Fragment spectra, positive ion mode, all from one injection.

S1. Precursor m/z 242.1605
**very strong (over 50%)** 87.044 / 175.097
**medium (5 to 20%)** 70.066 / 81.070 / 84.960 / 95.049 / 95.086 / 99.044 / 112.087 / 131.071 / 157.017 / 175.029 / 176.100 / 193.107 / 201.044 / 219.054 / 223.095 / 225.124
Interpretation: Ion C9H24NO6+, likely [M+NH4]+ of C9H20O6; structure open. Estimated probability 0.77. It comes off at 0.8 min.
Peaks: 81.070 C6H9+; 87.044 C4H7O2+; 95.049 C6H7O+; 95.086 C7H11+; 99.044 C5H7O2+; 131.071 C6H11O3+; 175.097 C8H15O4+ (CH9NO2 lost); 193.107 C8H17O5+ (CH7NO lost)

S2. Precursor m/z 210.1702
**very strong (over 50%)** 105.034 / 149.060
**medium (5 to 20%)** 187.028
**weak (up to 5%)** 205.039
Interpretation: Best ion formula, uncertain: C9H24NO4+. The call may need more than this one scan. Some main peaks are unassigned, so the spectrum may be mixed. It comes off at 0.8 min.

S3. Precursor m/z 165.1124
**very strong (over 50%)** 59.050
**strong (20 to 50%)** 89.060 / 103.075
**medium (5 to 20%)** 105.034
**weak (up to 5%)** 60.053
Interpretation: Likely Triethylene glycol monomethyl ether, COCCOCCOCCO (C7H16O4, [M+H]+). Class: Organooxygen compounds. Estimated probability 0.74. It comes off at 0.8 min.
Peaks: 59.050 C3H7O+; 89.060 C4H9O2+ (C3H8O2 lost); 103.075 C5H11O2+ from *CCOCCOC
Possible structures for C7H16O4 [M+H]+ (probability): Triethylene glycol monomethyl ether, COCCOCCOCCO 74%; something else 26%

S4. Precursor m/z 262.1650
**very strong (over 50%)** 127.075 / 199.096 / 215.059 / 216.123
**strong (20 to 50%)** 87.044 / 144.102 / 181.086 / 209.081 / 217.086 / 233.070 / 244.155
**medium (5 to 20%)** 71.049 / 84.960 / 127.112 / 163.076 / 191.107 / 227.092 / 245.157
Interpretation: Ion C12H24NO5+, likely [M+H]+ of C12H23NO5; structure open. Class: Carboxylic acids and derivatives. This scan alone may not settle the call. Estimated probability 0.89. It comes off at 0.8 min.
Peaks: 71.049 C4H7O+; 87.044 C4H7O2+; 127.075 C7H11O2+; 127.112 C8H15O+; 144.102 C7H14NO2+; 163.076 C10H11O2+ (C2H13NO3 lost); 181.086 C10H13O3+ (C2H11NO2 lost); 191.107 C12H15O2+ (H9NO3 lost); 199.096 C10H15O4+ (C2H9NO lost); 216.123 C10H18NO4+ (C2H6O lost); 244.155 C12H22NO4+ (H2O lost)

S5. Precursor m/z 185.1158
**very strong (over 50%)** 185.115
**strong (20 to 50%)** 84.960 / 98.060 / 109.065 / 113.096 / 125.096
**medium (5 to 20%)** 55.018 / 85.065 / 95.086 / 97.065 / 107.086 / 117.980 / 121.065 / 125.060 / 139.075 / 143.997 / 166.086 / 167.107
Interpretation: Fragments with one fitting formula: 107.086 C8H11+, 95.086 C7H11+. It comes off at 0.8 min.

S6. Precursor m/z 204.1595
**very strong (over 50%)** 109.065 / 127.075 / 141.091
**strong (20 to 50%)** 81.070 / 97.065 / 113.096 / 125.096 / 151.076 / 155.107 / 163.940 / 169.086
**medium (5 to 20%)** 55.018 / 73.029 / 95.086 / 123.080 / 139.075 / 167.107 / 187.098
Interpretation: Ion C10H22NO3+, likely [M+NH4]+ of C10H18O3; structure open. Estimated probability 0.80. It comes off at 0.8 min.
Peaks: 55.018 C3H3O+; 73.029 C3H5O2+; 81.070 C6H9+; 95.086 C7H11+; 97.065 C6H9O+; 109.065 C7H9O+ (C3H13NO2 lost); 113.096 C7H13O+ (C3H9NO2 lost); 123.080 C8H11O+ (C2H11NO2 lost); 125.096 C8H13O+ (C2H9NO2 lost); 127.075 C7H11O2+ (C3H11NO lost); 141.091 C8H13O2+ (C2H9NO lost); 155.107 C9H15O2+ (CH7NO lost)

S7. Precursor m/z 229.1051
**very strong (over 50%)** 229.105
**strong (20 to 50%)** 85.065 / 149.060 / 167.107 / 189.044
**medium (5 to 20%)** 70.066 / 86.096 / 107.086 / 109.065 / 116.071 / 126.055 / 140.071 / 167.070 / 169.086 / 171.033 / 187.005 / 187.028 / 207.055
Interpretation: Fragments with one fitting formula: 107.086 C8H11+, 86.096 C5H12N+, 70.066 C4H8N+. Possible markers: 86.096 (leucine or isoleucine immonium), 70.066 (proline immonium). It comes off at 0.8 min.

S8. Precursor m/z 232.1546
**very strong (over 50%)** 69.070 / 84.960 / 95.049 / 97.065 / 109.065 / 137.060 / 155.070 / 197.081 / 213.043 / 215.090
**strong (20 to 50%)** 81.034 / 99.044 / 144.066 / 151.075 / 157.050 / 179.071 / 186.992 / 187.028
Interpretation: Best ion formula, uncertain: C11H22NO4+. Estimated probability 0.77. It comes off at 0.8 min.
Peaks: 69.070 C5H9+; 81.034 C5H5O+; 95.049 C6H7O+; 97.065 C6H9O+; 99.044 C5H7O2+; 109.065 C7H9O+; 137.060 C8H9O2+ (C3H13NO2 lost); 151.075 C9H11O2+ (C2H11NO2 lost); 155.070 C8H11O3+ (C3H11NO lost)

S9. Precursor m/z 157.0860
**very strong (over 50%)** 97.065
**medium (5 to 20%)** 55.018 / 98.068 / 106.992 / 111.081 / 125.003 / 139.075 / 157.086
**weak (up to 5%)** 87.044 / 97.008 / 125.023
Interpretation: Ion C8H13O3+, likely [M+H]+ of C8H12O3; structure open. Estimated probability 0.87. It comes off at 0.8 min.
Peaks: 55.018 C3H3O+; 87.044 C4H7O2+ (C4H6O lost); 97.065 C6H9O+ (C2H4O2 lost); 111.081 C7H11O+ (CH2O2 lost); 139.075 C8H11O2+ (H2O lost); 157.086 C8H13O3+ precursor
Possible structures for C8H12O3 [M+H]+ (probability): 6-(2-oxopropyl)oxan-2-one, CC(=O)CC1CCCC(=O)O1 14%; 5-butanoyloxolan-2-one, CCCC(=O)C1CCC(=O)O1 8%; 3-(3-oxobutyl)oxolan-2-one, CC(=O)CCC1CCOC1=O 4%; something else 74%

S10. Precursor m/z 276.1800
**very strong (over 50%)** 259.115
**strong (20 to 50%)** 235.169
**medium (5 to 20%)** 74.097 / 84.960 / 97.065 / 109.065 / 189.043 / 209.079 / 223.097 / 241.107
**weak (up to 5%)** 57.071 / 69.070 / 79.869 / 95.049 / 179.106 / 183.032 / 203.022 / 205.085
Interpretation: Best ion formula, uncertain: C13H26NO5+. This scan alone may not settle the call. Some main peaks are unassigned, so the spectrum may be mixed. It comes off at 0.8 min.

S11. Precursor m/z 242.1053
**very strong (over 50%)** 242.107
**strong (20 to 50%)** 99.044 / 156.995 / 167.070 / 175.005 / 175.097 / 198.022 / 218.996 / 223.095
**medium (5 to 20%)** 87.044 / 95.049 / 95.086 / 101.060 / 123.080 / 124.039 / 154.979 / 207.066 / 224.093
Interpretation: Fragments with one fitting formula: 95.086 C7H11+. It comes off at 0.8 min.

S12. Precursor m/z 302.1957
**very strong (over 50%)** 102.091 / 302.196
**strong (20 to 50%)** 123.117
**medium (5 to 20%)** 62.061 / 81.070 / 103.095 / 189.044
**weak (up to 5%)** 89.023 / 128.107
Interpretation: [M+H]+ of C15H27NO5; best candidate, uncertain: CC1(C)CC(OC(=O)CCC(=O)O)CC(C)(C)N1CCO. Estimated probability 0.65. It comes off at 0.8 min.
Peaks: 62.061 C2H8NO+; 81.070 C6H9+; 102.091 C5H12NO+; 123.117 C9H15+; 302.196 C15H28NO5+ precursor
Possible structures for C15H27NO5 [M+H]+ (probability): CC1(C)CC(OC(=O)CCC(=O)O)CC(C)(C)N1CCO 65%; CC1(C)CC(O)CC(C)(C)N1CCOC(=O)CCC(=O)O 5%; CCON1C(C)(C)CC(OC(=O)CCC(=O)O)CC1(C)C 4%; CC(O)N1C(C)(C)CC(OC(=O)CCC(=O)O)CC1(C)C 3%; something else 23%

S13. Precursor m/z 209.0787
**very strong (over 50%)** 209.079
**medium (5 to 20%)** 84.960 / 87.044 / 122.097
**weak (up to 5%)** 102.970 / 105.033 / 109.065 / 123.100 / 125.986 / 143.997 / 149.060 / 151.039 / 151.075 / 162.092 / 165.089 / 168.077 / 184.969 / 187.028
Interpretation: The ion is C9H14NaO4+. This ion alone may not settle the call. It comes off at 0.8 min.

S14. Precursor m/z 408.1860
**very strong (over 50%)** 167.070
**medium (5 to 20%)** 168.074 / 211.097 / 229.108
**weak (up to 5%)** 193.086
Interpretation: [M+NH4]+ of C17H26O10; a weak lead is COc1cc(CC(O)CO)cc(OC)c1OC1OC(CO)C(O)C(O)C1O or something close to it. Estimated probability 0.53. It comes off at 0.9 min.
Peaks: 167.070 C9H11O3+; 193.086 C11H13O3+; 211.097 C11H15O4+; 229.108 C11H17O5+
Possible structures for C17H26O10 [M+NH4]+ (probability): COc1cc(CC(O)CO)cc(OC)c1OC1OC(CO)C(O)C(O)C1O 53%; Todatriol glucoside, COc1cc(CC(O)COC2OC(CO)C(O)C(O)C2O)cc(O)c1OC 10%; COc1cc(CC(O)COC2OC(CO)C(O)C(O)C2O)cc(OC)c1O 6%; something else 31%

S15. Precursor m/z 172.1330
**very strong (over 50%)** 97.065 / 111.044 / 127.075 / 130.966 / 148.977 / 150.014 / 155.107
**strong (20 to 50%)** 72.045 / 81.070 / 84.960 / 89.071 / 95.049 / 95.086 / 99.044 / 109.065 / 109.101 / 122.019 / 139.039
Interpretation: The ion is C9H18NO2+. Possibly formed in the source. It comes off at 0.9 min.

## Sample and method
Organism: Homo sapiens
Mass spectrometer: Q Exactive
Study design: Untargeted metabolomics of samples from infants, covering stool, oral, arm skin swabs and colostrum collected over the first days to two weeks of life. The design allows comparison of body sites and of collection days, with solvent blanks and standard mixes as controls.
Material: arm skin swab
Method: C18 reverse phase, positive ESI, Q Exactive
Time: day 1
Extract: ethanol-water (9:1)
